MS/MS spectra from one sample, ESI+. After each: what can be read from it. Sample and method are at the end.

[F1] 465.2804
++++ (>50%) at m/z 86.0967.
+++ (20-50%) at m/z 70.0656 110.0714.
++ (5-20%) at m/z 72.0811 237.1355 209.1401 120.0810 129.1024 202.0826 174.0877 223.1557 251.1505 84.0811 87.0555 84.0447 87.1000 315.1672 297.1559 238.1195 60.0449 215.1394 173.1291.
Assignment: Ion formula probably C22H37N6O5+. This scan alone may not settle the call. Eluted at 2.0 min.
Peak assignments: 60.0449 C2H6NO+; 70.0656 C4H8N+; 72.0811 C4H10N+; 84.0447 C4H6NO+; 84.0811 C5H10N+; 86.0967 C5H12N+; 87.0555 C3H7N2O+; 110.0714 C5H8N3+; 120.0810 C8H10N+; 129.1024 C6H13N2O+; 173.1291 C8H17N2O2+; 174.0877 C6H12N3O3+; 202.0826 C7H12N3O4+; 209.1401 C10H17N4O+; 215.1394 C10H19N2O3+; 223.1557 C11H19N4O+; 237.1355 C11H17N4O2+; 238.1195 C11H16N3O3+; 251.1505 C12H19N4O2+; 297.1559 C13H21N4O4+; 315.1672 C13H23N4O5+

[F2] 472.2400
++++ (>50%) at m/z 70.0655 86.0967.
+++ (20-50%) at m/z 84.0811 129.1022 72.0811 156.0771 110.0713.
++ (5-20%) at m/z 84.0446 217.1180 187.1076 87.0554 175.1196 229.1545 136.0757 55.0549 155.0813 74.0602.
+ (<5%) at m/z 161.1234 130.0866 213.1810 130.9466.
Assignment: Ion formula probably C20H34N5O8+. Eluted at 1.9 min.
Peak assignments: 55.0549 C4H7+; 70.0655 C4H8N+; 72.0811 C4H10N+; 74.0602 C3H8NO+; 84.0446 C4H6NO+; 84.0811 C5H10N+; 86.0967 C5H12N+; 87.0554 C3H7N2O+; 110.0713 C5H8N3+; 129.1022 C6H13N2O+; 130.0866 C6H12NO2+; 136.0757 C8H10NO+; 155.0813 C7H11N2O2+; 156.0771 C6H10N3O2+; 175.1196 C6H15N4O2+; 187.1076 C8H15N2O3+; 217.1180 C9H17N2O4+; 229.1545 C11H21N2O3+

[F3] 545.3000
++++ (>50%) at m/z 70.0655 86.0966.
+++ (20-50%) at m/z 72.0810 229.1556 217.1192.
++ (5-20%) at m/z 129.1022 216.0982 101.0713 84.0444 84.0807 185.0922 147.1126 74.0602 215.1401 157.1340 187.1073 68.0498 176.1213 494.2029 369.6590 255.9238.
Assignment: Small ions: 157.1340 C8H17N2O+, 147.1126 C6H15N2O2+, 129.1022 C6H13N2O+, 101.0713 C4H9N2O+, 86.0966 C5H12N+, 84.0807 C5H10N+, 84.0444 C4H6NO+, 74.0602 C3H8NO+, 72.0810 C4H10N+, 70.0655 C4H8N+, 68.0498 C4H6N+. Often a marker: 86.0966 (leucine or isoleucine immonium), 70.0655 (proline immonium); isomers are possible. No formula scored well. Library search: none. Eluted at 1.9 min.

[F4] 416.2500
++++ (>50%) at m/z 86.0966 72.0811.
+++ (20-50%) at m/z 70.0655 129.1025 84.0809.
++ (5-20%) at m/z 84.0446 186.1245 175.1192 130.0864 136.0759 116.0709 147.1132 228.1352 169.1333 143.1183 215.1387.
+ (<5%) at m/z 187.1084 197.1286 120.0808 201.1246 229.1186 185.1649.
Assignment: Ion formula probably C18H34N5O6+. Eluted at 1.8 min.
Peak assignments: 70.0655 C4H8N+; 72.0811 C4H10N+; 84.0446 C4H6NO+; 84.0809 C5H10N+; 86.0966 C5H12N+; 116.0709 C5H10NO2+; 120.0808 C8H10N+; 129.1025 C6H13N2O+; 130.0864 C6H12NO2+; 136.0759 C8H10NO+; 143.1183 C7H15N2O+; 147.1132 C6H15N2O2+; 169.1333 C9H17N2O+; 175.1192 C6H15N4O2+; 185.1649 C10H21N2O+; 186.1245 C8H16N3O2+; 187.1084 C8H15N2O3+; 197.1286 C10H17N2O2+; 201.1246 C9H17N2O3+; 215.1387 C10H19N2O3+; 228.1352 C10H18N3O3+; 229.1186 C10H17N2O4+

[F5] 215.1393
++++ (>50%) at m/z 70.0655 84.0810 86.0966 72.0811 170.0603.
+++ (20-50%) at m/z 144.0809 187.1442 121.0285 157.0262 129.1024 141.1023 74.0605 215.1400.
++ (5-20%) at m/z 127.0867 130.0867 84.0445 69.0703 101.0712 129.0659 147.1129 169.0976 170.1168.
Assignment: Ion formula probably C10H19N2O3+. Eluted at 1.8 min.
Peak assignments: 69.0703 C5H9+; 70.0655 C4H8N+; 72.0811 C4H10N+; 74.0605 C3H8NO+; 84.0445 C4H6NO+; 84.0810 C5H10N+; 86.0966 C5H12N+; 101.0712 C4H9N2O+; 127.0867 C6H11N2O+; 129.0659 C5H9N2O2+; 129.1024 C6H13N2O+; 130.0867 C6H12NO2+; 141.1023 C7H13N2O+; 144.0809 C10H10N+; 147.1129 C6H15N2O2+; 169.0976 C8H13N2O2+; 187.1442 C9H19N2O2+; 215.1400 C10H19N2O3+ (precursor)

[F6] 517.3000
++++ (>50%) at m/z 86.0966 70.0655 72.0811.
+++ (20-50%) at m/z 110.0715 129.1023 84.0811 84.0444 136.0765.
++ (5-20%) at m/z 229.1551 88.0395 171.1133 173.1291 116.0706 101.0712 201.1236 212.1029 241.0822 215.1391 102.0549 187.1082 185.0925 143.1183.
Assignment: Ion formula probably C22H41N6O8+. This scan alone may not settle the call. Eluted at 2.1 min.
Peak assignments: 70.0655 C4H8N+; 72.0811 C4H10N+; 84.0444 C4H6NO+; 84.0811 C5H10N+; 86.0966 C5H12N+; 88.0395 C3H6NO2+; 101.0712 C4H9N2O+; 102.0549 C4H8NO2+; 110.0715 C5H8N3+; 116.0706 C5H10NO2+; 129.1023 C6H13N2O+; 136.0765 C8H10NO+; 143.1183 C7H15N2O+; 171.1133 C8H15N2O2+; 173.1291 C8H17N2O2+; 185.0925 C8H13N2O3+; 187.1082 C8H15N2O3+; 201.1236 C9H17N2O3+; 212.1029 C9H14N3O3+; 215.1391 C10H19N2O3+; 229.1551 C11H21N2O3+; 241.0822 C10H13N2O5+

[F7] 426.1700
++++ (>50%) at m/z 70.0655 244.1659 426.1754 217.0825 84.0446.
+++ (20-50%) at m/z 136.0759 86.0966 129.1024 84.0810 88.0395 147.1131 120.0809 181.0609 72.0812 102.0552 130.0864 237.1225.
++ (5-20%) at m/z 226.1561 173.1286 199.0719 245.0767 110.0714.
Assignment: Small ions: 173.1286 C8H17N2O2+, 147.1131 C6H15N2O2+, 136.0759 C8H10NO+, 130.0864 C6H12NO2+, 129.1024 C6H13N2O+, 120.0809 C8H10N+, 110.0714 C5H8N3+, 102.0552 C4H8NO2+, 88.0395 C3H6NO2+, 86.0966 C5H12N+, 84.0810 C5H10N+, 84.0446 C4H6NO+, 72.0812 C4H10N+, 70.0655 C4H8N+. Often a marker: 136.0759 (tyrosine immonium), 120.0809 (phenylalanine immonium), 86.0966 (leucine or isoleucine immonium); isomers are possible. Ranked ion formulas (unconfirmed): C19H28N3O6S+ (96% of fragment height). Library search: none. Eluted at 2.0 min.

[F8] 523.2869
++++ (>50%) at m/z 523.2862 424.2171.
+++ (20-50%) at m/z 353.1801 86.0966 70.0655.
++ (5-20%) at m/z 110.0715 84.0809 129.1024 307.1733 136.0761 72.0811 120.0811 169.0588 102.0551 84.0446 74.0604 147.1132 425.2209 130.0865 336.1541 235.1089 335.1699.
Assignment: Ion formula probably C22H40N6NaO7+. This ion alone may not settle the call. Eluted at 2.1 min.
Peak assignments: 70.0655 C4H8N+; 72.0811 C4H10N+; 74.0604 C3H8NO+; 84.0446 C4H6NO+; 84.0809 C5H10N+; 86.0966 C5H12N+; 102.0551 C4H8NO2+; 110.0715 C5H8N3+; 120.0811 C8H10N+; 129.1024 C6H13N2O+; 130.0865 C6H12NO2+; 136.0761 C8H10NO+; 147.1132 C6H15N2O2+; 169.0588 C5H10N2NaO3+; 335.1699 C14H24N4NaO4+; 336.1541 C14H23N3NaO5+; 353.1801 C14H26N4NaO5+; 424.2171 C17H31N5NaO6+; 523.2862 C22H40N6NaO7+ (precursor)

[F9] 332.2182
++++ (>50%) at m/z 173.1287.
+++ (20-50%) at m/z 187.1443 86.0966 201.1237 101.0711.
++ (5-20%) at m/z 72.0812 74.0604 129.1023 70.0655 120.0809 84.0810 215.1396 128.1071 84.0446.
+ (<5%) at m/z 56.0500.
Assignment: C15H30N3O5+; most likely C15H29N3O5 as [M+H]+. No structure assigned. Eluted at 2.0 min.
Peak assignments: 56.0500 C3H6N+; 70.0655 C4H8N+; 72.0812 C4H10N+; 74.0604 C3H8NO+; 84.0446 C4H6NO+; 84.0810 C5H10N+; 86.0966 C5H12N+; 101.0711 C4H9N2O+; 120.0809 C8H10N+; 128.1071 C7H14NO+; 129.1023 C6H13N2O+; 173.1287 C8H17N2O2+; 187.1443 C9H19N2O2+; 201.1237 C9H17N2O3+; 215.1396 C10H19N2O3+
Ranked candidates for C15H29N3O5 [M+H]+: 20% Thr-Val-Leu, CC(C)CC(NC(=O)C(NC(=O)C(N)C(C)O)C(C)C)C(=O)O; 14% Thr-Val-Ile, CCC(C)C(NC(=O)C(NC(=O)C(N)C(C)O)C(C)C)C(=O)O; 66% not listed

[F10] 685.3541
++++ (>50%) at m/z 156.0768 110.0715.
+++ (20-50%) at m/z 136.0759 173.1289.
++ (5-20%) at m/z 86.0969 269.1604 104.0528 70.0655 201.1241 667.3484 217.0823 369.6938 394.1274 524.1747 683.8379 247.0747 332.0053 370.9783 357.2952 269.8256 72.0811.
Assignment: C29H49N8O11+; most likely C29H48N8O11 as [M+H]+. No structure assigned. Eluted at 2.0 min.
Peak assignments: 70.0655 C4H8N+; 72.0811 C4H10N+; 86.0969 C5H12N+; 110.0715 C5H8N3+; 136.0759 C8H10NO+; 156.0768 C6H10N3O2+; 173.1289 C8H17N2O2+; 201.1241 C9H17N2O3+; 217.0823 C8H13N2O5+

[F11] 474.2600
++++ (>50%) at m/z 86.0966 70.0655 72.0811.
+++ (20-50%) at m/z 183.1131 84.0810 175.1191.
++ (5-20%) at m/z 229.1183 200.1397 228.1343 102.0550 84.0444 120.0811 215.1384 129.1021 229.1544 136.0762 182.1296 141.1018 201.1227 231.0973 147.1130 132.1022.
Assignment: Ion formula probably C25H36N3O6+. The call may need more than this one scan. Eluted at 1.8 min.
Peak assignments: 70.0655 C4H8N+; 72.0811 C4H10N+; 84.0444 C4H6NO+; 84.0810 C5H10N+; 86.0966 C5H12N+; 102.0550 C4H8NO2+; 120.0811 C8H10N+; 129.1021 C6H13N2O+; 132.1022 C6H14NO2+; 136.0762 C8H10NO+; 141.1018 C7H13N2O+; 147.1130 C6H15N2O2+; 182.1296 C9H16N3O+; 183.1131 C9H15N2O2+; 200.1397 C9H18N3O2+; 215.1384 C10H19N2O3+; 228.1343 C10H18N3O3+; 229.1183 C10H17N2O4+; 229.1544 C11H21N2O3+; 231.0973 C9H15N2O5+
Ranked candidates for C25H35N3O6 [M+H]+: 26% Di-dihydrocaffeoyl spermidine, O=C(CCc1ccc(O)c(O)c1)NCCCCNCCCNC(=O)CCc1ccc(O)c(O)c1; 4% NCCCN(CCCCNC(=O)CCc1ccc(O)c(O)c1)C(=O)CCc1ccc(O)c(O)c1; 4% NCCCCN(CCCNC(=O)CCc1ccc(O)c(O)c1)C(=O)CCc1ccc(O)c(O)c1; 3% NCCCNCCCCN(C(=O)CCc1ccc(O)c(O)c1)C(=O)CCc1ccc(O)c(O)c1; 63% not listed

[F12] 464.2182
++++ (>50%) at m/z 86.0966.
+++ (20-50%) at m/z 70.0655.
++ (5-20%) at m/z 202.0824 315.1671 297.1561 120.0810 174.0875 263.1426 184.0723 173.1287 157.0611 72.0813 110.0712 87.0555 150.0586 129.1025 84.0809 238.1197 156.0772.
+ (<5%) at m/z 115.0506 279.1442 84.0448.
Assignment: C18H34N5O7S+; most likely C18H33N5O7S as [M+H]+. No structure assigned. Eluted at 2.0 min.
Peak assignments: 70.0655 C4H8N+; 72.0813 C4H10N+; 84.0448 C4H6NO+; 84.0809 C5H10N+; 86.0966 C5H12N+; 87.0555 C3H7N2O+; 110.0712 C5H8N3+; 115.0506 C4H7N2O2+; 120.0810 C8H10N+; 129.1025 C6H13N2O+; 150.0586 C5H12NO2S+; 156.0772 C6H10N3O2+; 157.0611 C6H9N2O3+; 173.1287 C8H17N2O2+; 174.0875 C6H12N3O3+; 184.0723 C7H10N3O3+; 202.0824 C7H12N3O4+; 238.1197 C11H16N3O3+; 263.1426 C11H23N2O3S+; 279.1442 C12H23O7+; 297.1561 C13H21N4O4+; 315.1671 C13H23N4O5+
Ranked candidates for C18H33N5O7S [M+H]+: 10% CCC(C)C(NC(=O)C(CO)NC(=O)C(N)CC(N)=O)C(=O)NC(CCSC)C(=O)O (in silico); 6% CSCCC(NC(=O)C(CC(C)C)NC(=O)C(CO)NC(=O)C(N)CC(N)=O)C(=O)O (in silico); 84% not listed

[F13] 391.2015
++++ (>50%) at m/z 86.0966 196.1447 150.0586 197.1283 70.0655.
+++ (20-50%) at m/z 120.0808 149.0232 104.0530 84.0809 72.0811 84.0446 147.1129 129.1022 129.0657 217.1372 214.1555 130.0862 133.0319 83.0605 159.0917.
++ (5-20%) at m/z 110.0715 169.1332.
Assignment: [M+H]+ of C16H30N4O5S; a weak lead is Gln-Leu-Met, CSCCC(NC(=O)C(CC(C)C)NC(=O)C(N)CCC(N)=O)C(=O)O or something close to it. Eluted at 1.8 min.
Peak assignments: 70.0655 C4H8N+; 72.0811 C4H10N+; 83.0605 C4H7N2+; 84.0446 C4H6NO+; 84.0809 C5H10N+; 86.0966 C5H12N+; 104.0530 C4H10NS+; 110.0715 C5H8N3+; 120.0808 C8H10N+; 129.0657 C5H9N2O2+; 129.1022 C6H13N2O+; 130.0862 C6H12NO2+; 133.0319 C5H9O2S+; 147.1129 C6H15N2O2+; 149.0232 C8H5O3+; 150.0586 C5H12NO2S+; 159.0917 C10H11N2+; 169.1332 C9H17N2O+; 196.1447 C10H18N3O+; 197.1283 C10H17N2O2+; 214.1555 C10H20N3O2+; 217.1372 C10H21N2OS+
Ranked candidates for C16H30N4O5S [M+H]+: 18% Gln-Leu-Met, CSCCC(NC(=O)C(CC(C)C)NC(=O)C(N)CCC(N)=O)C(=O)O; 14% Gln-Ile-Met, CCC(C)C(NC(=O)C(N)CCC(N)=O)C(=O)NC(CCSC)C(=O)O; 68% not listed

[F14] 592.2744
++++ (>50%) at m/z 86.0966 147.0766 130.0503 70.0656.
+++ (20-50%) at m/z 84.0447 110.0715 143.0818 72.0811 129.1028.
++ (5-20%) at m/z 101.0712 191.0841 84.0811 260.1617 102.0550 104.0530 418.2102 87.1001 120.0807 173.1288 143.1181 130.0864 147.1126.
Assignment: Ion formula probably C26H38N7O9+. This ion alone may not settle the call. Eluted at 2.1 min.
Peak assignments: 70.0656 C4H8N+; 72.0811 C4H10N+; 84.0447 C4H6NO+; 84.0811 C5H10N+; 86.0966 C5H12N+; 101.0712 C4H9N2O+; 102.0550 C4H8NO2+; 110.0715 C5H8N3+; 120.0807 C8H10N+; 129.1028 C6H13N2O+; 130.0503 C5H8NO3+; 130.0864 C6H12NO2+; 143.0818 C6H11N2O2+; 143.1181 C7H15N2O+; 147.0766 C5H11N2O3+; 147.1126 C6H15N2O2+; 173.1288 C8H17N2O2+; 418.2102 C20H28N5O5+

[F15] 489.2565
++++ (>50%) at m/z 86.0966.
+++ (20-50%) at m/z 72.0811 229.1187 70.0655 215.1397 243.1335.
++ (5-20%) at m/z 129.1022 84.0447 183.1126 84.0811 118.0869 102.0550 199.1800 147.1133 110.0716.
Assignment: Ion formula probably C21H37N4O9+. This scan alone may not settle the call. Eluted at 1.9 min.
Peak assignments: 70.0655 C4H8N+; 72.0811 C4H10N+; 84.0447 C4H6NO+; 84.0811 C5H10N+; 86.0966 C5H12N+; 102.0550 C4H8NO2+; 110.0716 C5H8N3+; 118.0869 C5H12NO2+; 129.1022 C6H13N2O+; 147.1133 C6H15N2O2+; 183.1126 C9H15N2O2+; 199.1800 C11H23N2O+; 215.1397 C10H19N2O3+; 229.1187 C10H17N2O4+; 243.1335 C11H19N2O4+

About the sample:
Organism or sample type: Mus musculus
Instrument: Q Exactive
Preparation in this study: Tissue extracted with methanol-water (1:1), sulfadimethoxine internal standard; reverse phase C18 LC-MS/MS on Q Exactive, positive electrospray.
Extract: methanol-water (1:1)
Method: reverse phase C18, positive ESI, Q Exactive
Data set: ABX 3D Mouse Plates 1-16
Accession: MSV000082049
